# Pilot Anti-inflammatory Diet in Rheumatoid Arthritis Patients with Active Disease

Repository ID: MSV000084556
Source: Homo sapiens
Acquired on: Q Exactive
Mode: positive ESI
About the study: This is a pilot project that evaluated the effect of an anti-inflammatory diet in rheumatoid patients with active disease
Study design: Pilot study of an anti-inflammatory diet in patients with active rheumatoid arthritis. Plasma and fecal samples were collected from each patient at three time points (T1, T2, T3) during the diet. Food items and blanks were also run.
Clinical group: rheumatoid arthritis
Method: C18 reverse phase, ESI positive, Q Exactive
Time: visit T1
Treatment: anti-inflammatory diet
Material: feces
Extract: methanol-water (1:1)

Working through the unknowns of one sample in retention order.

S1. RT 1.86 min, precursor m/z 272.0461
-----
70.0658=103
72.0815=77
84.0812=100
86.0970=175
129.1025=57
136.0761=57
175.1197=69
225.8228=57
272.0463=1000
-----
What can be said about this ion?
The ion is C11H11N3NaO2S+. This ion alone may not settle the call.

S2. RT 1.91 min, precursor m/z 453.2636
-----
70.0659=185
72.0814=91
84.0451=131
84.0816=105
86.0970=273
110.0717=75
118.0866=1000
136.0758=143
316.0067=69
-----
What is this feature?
By mass alone: 136.0758 C8H10NO+, 118.0866 C5H12NO2+, 110.0717 C5H8N3+, 86.0970 C5H12N+, 84.0451 C4H6NO+, 72.0814 C4H10N+. Tentative formulas, best first: C21H37N6O3S+ (74% of fragment height).

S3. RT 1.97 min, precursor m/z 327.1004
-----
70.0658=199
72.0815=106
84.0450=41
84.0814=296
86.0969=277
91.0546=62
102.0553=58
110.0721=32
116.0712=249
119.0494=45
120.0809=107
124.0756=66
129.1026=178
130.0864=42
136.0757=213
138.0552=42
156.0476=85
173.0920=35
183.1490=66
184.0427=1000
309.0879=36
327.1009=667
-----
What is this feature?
Tentative formulas, best first: C14H19N2O5S+ (97% of fragment height). Top candidate: [M+H]+ of C14H18N2O5S. Assuming C14H19N2O5S+: fragments: 184.0427 C8H10NO2S+, 156.0476 C7H10NOS+, 138.0552 C7H8NO2+, 136.0757 C8H10NO+, 130.0864 C6H12NO2+, 129.1026 C6H13N2O+, 124.0756 C7H10NO+, 120.0809 C8H10N+, 119.0494 C8H7O+, 116.0712 C5H10NO2+, 102.0553 C4H8NO2+, 91.0546 C7H7+, 86.0969 C5H12N+, 84.0814 C5H10N+, 84.0450 C4H6NO+, 72.0815 C4H10N+, 70.0658 C4H8N+.

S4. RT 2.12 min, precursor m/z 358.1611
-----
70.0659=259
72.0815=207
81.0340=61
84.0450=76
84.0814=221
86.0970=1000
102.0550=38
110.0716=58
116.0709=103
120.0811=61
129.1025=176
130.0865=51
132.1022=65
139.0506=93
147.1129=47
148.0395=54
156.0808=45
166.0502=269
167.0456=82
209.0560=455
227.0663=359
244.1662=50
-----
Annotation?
Ion C15H24N3O7+, likely [M+H]+ of C15H23N3O7; structure open. Confidence 0.72.
Fragment ions: m/z 70.0659 C4H8N+; m/z 72.0815 C4H10N+; m/z 81.0340 C5H5O+; m/z 84.0450 C4H6NO+; m/z 84.0814 C5H10N+; m/z 86.0970 C5H12N+; m/z 110.0716 C5H8N3+; m/z 116.0709 C5H10NO2+; m/z 120.0811 C8H10N+; m/z 129.1025 C6H13N2O+; m/z 130.0865 C6H12NO2+; m/z 132.1022 C6H14NO2+; m/z 139.0506 C6H7N2O2+; m/z 147.1129 C6H15N2O2+; m/z 148.0395 C8H6NO2+; m/z 156.0808 C11H10N+; m/z 166.0502 C8H8NO3+; m/z 167.0456 C7H7N2O3+; m/z 209.0560 C9H9N2O4+; m/z 227.0663 C9H11N2O5+; m/z 244.1662 C11H22N3O3+

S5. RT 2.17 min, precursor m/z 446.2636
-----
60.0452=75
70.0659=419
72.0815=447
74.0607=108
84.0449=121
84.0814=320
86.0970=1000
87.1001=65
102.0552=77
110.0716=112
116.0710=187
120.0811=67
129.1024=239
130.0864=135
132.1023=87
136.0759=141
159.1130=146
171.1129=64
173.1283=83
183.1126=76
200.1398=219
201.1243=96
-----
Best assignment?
By mass alone: 171.1129 C8H15N2O2+, 159.1130 C7H15N2O2+, 136.0759 C8H10NO+, 132.1023 C6H14NO2+, 130.0864 C6H12NO2+, 129.1024 C6H13N2O+, 120.0811 C8H10N+, 116.0710 C5H10NO2+, 110.0716 C5H8N3+, 102.0552 C4H8NO2+, 86.0970 C5H12N+, 84.0814 C5H10N+, 84.0449 C4H6NO+, 74.0607 C3H8NO+, 72.0815 C4H10N+.

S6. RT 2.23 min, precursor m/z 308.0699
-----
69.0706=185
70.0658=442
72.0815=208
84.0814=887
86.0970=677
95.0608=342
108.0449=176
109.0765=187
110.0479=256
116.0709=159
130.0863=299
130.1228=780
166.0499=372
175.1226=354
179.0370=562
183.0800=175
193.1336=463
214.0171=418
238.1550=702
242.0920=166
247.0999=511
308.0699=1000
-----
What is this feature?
The ion is C13H14N3O4S+. A better scan would help confirm this.

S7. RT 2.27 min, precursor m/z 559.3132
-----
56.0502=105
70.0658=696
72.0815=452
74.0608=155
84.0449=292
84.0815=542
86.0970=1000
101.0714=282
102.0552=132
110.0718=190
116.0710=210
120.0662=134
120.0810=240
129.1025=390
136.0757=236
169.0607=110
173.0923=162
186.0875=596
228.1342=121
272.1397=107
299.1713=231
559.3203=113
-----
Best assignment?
By mass alone: 173.0923 C7H13N2O3+, 169.0607 C7H9N2O3+, 136.0757 C8H10NO+, 129.1025 C6H13N2O+, 120.0810 C8H10N+, 120.0662 C4H10NO3+, 116.0710 C5H10NO2+, 110.0718 C5H8N3+, 102.0552 C4H8NO2+, 101.0714 C4H9N2O+, 86.0970 C5H12N+, 84.0449 C4H6NO+, 70.0658 C4H8N+.

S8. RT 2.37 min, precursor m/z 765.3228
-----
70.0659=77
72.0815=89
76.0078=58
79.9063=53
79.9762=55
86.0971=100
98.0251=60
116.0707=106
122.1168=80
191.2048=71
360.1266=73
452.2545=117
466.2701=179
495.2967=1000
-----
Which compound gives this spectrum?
By mass alone: 116.0707 C5H10NO2+, 86.0971 C5H12N+, 72.0815 C4H10N+.

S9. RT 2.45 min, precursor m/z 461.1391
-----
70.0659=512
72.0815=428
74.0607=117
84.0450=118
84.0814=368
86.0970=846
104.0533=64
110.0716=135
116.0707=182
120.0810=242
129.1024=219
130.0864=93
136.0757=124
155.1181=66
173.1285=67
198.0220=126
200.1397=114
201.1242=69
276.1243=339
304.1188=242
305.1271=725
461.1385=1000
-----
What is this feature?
By mass alone: 173.1285 C8H17N2O2+, 155.1181 C8H15N2O+, 136.0757 C8H10NO+, 130.0864 C6H12NO2+, 129.1024 C6H13N2O+, 120.0810 C8H10N+, 116.0707 C5H10NO2+, 110.0716 C5H8N3+, 86.0970 C5H12N+, 84.0814 C5H10N+, 84.0450 C4H6NO+, 74.0607 C3H8NO+.

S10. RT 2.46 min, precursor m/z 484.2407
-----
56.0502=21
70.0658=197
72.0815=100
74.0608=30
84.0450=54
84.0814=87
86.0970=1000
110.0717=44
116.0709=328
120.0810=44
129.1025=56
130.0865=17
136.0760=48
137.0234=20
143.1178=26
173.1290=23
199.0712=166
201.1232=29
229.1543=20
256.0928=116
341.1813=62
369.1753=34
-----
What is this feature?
By mass alone: 129.1025 C6H13N2O+, 116.0709 C5H10NO2+, 86.0970 C5H12N+, 84.0814 C5H10N+, 84.0450 C4H6NO+, 72.0815 C4H10N+, 70.0658 C4H8N+.

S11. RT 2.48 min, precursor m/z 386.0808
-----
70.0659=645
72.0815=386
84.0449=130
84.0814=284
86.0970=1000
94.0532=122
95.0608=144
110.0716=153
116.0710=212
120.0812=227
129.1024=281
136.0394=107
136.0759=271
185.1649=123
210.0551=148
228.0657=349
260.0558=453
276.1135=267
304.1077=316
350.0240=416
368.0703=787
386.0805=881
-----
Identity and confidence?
Ion C18H16N3O5S+, likely [M+H]+ of C18H15N3O5S; structure open. Confidence 0.94.
Fragment ions: m/z 70.0659 C4H8N+; m/z 84.0449 C4H6NO+; m/z 94.0532 C5H6N2+•; m/z 95.0608 C5H7N2+; m/z 110.0716 C5H8N3+; m/z 120.0812 C8H10N+; m/z 136.0394 C7H6NO2+; m/z 136.0759 C8H10NO+; m/z 260.0558 C13H10NO5+; m/z 276.1135 C17H14N3O+; m/z 304.1077 C18H14N3O2+ (H2O3S lost); m/z 368.0703 C18H14N3O4S+ (H2O lost); m/z 386.0805 C18H16N3O5S+ precursor

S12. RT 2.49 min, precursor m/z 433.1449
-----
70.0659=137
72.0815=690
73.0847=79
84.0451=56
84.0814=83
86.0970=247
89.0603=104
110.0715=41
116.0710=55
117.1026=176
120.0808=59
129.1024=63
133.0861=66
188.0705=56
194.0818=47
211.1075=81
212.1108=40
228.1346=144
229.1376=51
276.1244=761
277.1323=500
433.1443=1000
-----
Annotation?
Tentative formulas, best first: C17H25N2O11+ (80% of fragment height). Top candidate: [M+H]+ of C17H24N2O11. Assuming C17H25N2O11+: fragment formulas: 276.1244 C15H18NO4+, 211.1075 C10H15N2O3+, 194.0818 C10H12NO3+, 188.0705 C11H10NO2+, 133.0861 C6H13O3+, 129.1024 C6H13N2O+, 120.0808 C8H10N+, 117.1026 C5H13N2O+, 116.0710 C5H10NO2+, 89.0603 C4H9O2+, 86.0970 C5H12N+, 84.0814 C5H10N+, 84.0451 C4H6NO+, 72.0815 C4H10N+, 70.0659 C4H8N+.

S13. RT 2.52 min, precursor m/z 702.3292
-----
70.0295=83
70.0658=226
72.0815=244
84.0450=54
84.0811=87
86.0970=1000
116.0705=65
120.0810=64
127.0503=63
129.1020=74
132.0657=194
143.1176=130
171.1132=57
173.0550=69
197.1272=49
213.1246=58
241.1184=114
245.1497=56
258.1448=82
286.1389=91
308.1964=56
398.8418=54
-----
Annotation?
By mass alone: 171.1132 C8H15N2O2+, 132.0657 C5H10NO3+, 127.0503 C5H7N2O2+, 120.0810 C8H10N+, 116.0705 C5H10NO2+, 86.0970 C5H12N+, 84.0811 C5H10N+, 84.0450 C4H6NO+, 70.0658 C4H8N+. Tentative formulas, best first: C36H47F3N5O4S+ (88% of fragment height).

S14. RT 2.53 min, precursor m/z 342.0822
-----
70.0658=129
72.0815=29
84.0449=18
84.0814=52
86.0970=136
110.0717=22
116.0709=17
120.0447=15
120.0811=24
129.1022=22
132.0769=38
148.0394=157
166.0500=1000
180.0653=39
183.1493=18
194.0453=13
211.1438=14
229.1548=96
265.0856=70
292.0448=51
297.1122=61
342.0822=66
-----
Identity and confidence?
Ion formula probably C14H16NO9+. Confidence 0.53.
Fragment ions: m/z 70.0658 C4H8N+; m/z 84.0814 C5H10N+; m/z 148.0394 C8H6NO2+; m/z 166.0500 C8H8NO3+; m/z 292.0448 C13H10NO7+ (CH6O2 lost); m/z 342.0822 C14H16NO9+ precursor

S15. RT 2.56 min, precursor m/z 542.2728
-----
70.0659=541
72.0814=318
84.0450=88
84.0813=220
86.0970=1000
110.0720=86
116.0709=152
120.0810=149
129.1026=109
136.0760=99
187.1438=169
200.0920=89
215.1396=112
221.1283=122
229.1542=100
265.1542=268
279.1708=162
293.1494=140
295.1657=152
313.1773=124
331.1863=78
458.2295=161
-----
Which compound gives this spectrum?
Ion C25H40N3O10+, likely [M+H]+ of C25H39N3O10; structure open. Likely class: Carboxylic acids and derivatives. Confidence 0.90.
Possible structures for C25H39N3O10 [M+H]+ (probability): CCC(C)C(NC(=O)C(NCC(=O)C(O)C(O)C(O)CO)C(C)O)C(=O)NC(Cc1ccccc1)C(=O)O (in silico), p=0.17; something else, p=0.83
Fragment ions: m/z 70.0659 C4H8N+; m/z 72.0814 C4H10N+; m/z 84.0450 C4H6NO+; m/z 84.0813 C5H10N+; m/z 86.0970 C5H12N+; m/z 110.0720 C5H8N3+; m/z 116.0709 C5H10NO2+; m/z 120.0810 C8H10N+; m/z 129.1026 C6H13N2O+; m/z 136.0760 C8H10NO+; m/z 187.1438 C9H19N2O2+; m/z 200.0920 C9H14NO4+; m/z 215.1396 C10H19N2O3+; m/z 221.1283 C12H17N2O2+; m/z 229.1542 C11H21N2O3+; m/z 265.1542 C14H21N2O3+; m/z 279.1708 C15H23N2O3+; m/z 293.1494 C15H21N2O4+; m/z 295.1657 C15H23N2O4+; m/z 313.1773 C15H25N2O5+; m/z 331.1863 C15H27N2O6+; m/z 458.2295 C24H32N3O6+ (CH8O4 lost)

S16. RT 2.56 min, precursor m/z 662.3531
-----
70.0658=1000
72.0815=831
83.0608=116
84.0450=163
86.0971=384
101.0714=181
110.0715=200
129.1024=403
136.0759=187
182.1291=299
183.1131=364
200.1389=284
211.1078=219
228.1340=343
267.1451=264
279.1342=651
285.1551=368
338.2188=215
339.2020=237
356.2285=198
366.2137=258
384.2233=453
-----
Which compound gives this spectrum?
Ion C31H48N7O9+, likely [M+H]+ of C31H47N7O9; structure open. Confidence 0.86.
Possible structures for C31H47N7O9 [M+H]+ (probability): CC(C)C(NC(=O)C(N)CCC(N)=O)C(=O)NCC(=O)NC(C(=O)N1CCCC1C(=O)NC(Cc1ccc(O)cc1)C(=O)O)C(C)C (in silico), p=0.19; something else, p=0.81
Fragment ions: m/z 70.0658 C4H8N+; m/z 72.0815 C4H10N+; m/z 83.0608 C4H7N2+; m/z 84.0450 C4H6NO+; m/z 86.0971 C5H12N+; m/z 101.0714 C4H9N2O+; m/z 110.0715 C5H8N3+; m/z 129.1024 C6H13N2O+; m/z 136.0759 C8H10NO+; m/z 182.1291 C9H16N3O+; m/z 183.1131 C9H15N2O2+; m/z 200.1389 C9H18N3O2+; m/z 211.1078 C10H15N2O3+; m/z 228.1340 C10H18N3O3+; m/z 279.1342 C14H19N2O4+

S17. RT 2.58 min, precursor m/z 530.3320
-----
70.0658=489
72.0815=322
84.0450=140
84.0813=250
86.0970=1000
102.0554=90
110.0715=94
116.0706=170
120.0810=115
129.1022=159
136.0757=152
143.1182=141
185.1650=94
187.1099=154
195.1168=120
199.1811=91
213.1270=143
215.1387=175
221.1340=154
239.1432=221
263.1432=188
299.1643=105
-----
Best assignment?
Ion formula probably C23H44N7O7+. Confidence 0.66.
Fragment ions: m/z 70.0658 C4H8N+; m/z 72.0815 C4H10N+; m/z 84.0450 C4H6NO+; m/z 84.0813 C5H10N+; m/z 86.0970 C5H12N+; m/z 102.0554 C4H8NO2+; m/z 110.0715 C5H8N3+; m/z 116.0706 C5H10NO2+; m/z 120.0810 C8H10N+; m/z 129.1022 C6H13N2O+; m/z 136.0757 C8H10NO+; m/z 143.1182 C7H15N2O+; m/z 185.1650 C10H21N2O+; m/z 187.1099 C11H13N3+•; m/z 195.1168 C15H15+; m/z 199.1811 C11H23N2O+; m/z 213.1270 C15H17O+; m/z 215.1387 C10H19N2O3+; m/z 239.1432 C17H19O+

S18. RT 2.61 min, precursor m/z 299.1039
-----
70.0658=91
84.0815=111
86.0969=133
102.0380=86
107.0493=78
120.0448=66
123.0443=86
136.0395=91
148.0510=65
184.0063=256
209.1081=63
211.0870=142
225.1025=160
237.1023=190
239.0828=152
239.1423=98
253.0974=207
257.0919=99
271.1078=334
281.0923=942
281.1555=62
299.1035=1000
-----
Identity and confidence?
Ion C16H15N2O4+, likely [M+H]+ of C16H14N2O4; structure open. Confidence 0.71.
Possible structures for C16H14N2O4 [M+H]+ (probability): Nybomycin, Cc1cc(=O)n2c3c(c4c(cc13)c(CO)cc(=O)n4C)OC2, p=0.11; something else, p=0.89
Fragment ions: m/z 70.0658 C4H8N+; m/z 107.0493 C7H7O+; m/z 120.0448 C7H6NO+; m/z 123.0443 C7H7O2+; m/z 136.0395 C7H6NO2+; m/z 209.1081 C14H13N2+ (C2H2O4 lost); m/z 211.0870 C13H11N2O+ (C3H4O3 lost); m/z 225.1025 C14H13N2O+ (C2H2O3 lost); m/z 237.1023 C15H13N2O+ (CH2O3 lost); m/z 239.0828 C14H11N2O2+ (C2H4O2 lost); m/z 253.0974 C15H13N2O2+ (CH2O2 lost); m/z 257.0919 C14H13N2O3+ (C2H2O lost); m/z 271.1078 C15H15N2O3+ (CO lost); m/z 281.0923 C16H13N2O3+ (H2O lost); m/z 299.1035 C16H15N2O4+ precursor

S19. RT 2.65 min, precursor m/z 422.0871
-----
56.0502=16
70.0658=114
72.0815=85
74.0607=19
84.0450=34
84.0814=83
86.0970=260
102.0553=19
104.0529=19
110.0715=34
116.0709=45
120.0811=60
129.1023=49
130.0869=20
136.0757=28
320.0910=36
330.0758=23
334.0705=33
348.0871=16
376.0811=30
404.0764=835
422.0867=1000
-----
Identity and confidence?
Precursor loses H2O to 404.0764. Tentative formulas, best first: C22H16NO8+ (83% of fragment height); C14H20N3O10S+ (94% of fragment height). Assuming C22H16NO8+: fragment formulas: 404.0764 C22H14NO7+, 320.0910 C19H14NO4+, 84.0450 C4H6NO+.

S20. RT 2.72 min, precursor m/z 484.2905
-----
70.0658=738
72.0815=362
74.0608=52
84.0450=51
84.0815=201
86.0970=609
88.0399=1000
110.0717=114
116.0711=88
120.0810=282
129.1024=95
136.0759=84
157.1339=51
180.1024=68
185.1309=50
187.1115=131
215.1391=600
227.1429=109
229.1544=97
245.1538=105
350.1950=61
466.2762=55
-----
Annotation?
By mass alone: 157.1339 C8H17N2O+, 136.0759 C8H10NO+, 129.1024 C6H13N2O+, 120.0810 C8H10N+, 116.0711 C5H10NO2+, 110.0717 C5H8N3+, 88.0399 C3H6NO2+, 86.0970 C5H12N+, 84.0815 C5H10N+, 84.0450 C4H6NO+, 72.0815 C4H10N+, 70.0658 C4H8N+.

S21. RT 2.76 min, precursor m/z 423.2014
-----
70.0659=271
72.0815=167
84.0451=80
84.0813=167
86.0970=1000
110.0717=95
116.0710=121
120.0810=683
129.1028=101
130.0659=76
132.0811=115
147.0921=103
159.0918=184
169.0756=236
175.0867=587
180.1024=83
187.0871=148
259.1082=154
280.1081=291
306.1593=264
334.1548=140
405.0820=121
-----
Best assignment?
By mass alone: 159.0918 C10H11N2+, 147.0921 C9H11N2+, 132.0811 C9H10N+, 130.0659 C9H8N+, 129.1028 C6H13N2O+, 120.0810 C8H10N+, 116.0710 C5H10NO2+, 110.0717 C5H8N3+, 86.0970 C5H12N+, 84.0813 C5H10N+.

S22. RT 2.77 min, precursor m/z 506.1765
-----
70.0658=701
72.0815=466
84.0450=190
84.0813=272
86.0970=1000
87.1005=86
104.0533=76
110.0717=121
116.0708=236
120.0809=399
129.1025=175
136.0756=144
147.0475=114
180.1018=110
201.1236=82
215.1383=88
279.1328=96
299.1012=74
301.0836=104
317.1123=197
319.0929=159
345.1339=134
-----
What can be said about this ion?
By mass alone: 136.0756 C8H10NO+, 129.1025 C6H13N2O+, 120.0809 C8H10N+, 116.0708 C5H10NO2+, 110.0717 C5H8N3+, 86.0970 C5H12N+, 84.0813 C5H10N+, 84.0450 C4H6NO+, 72.0815 C4H10N+, 70.0658 C4H8N+.
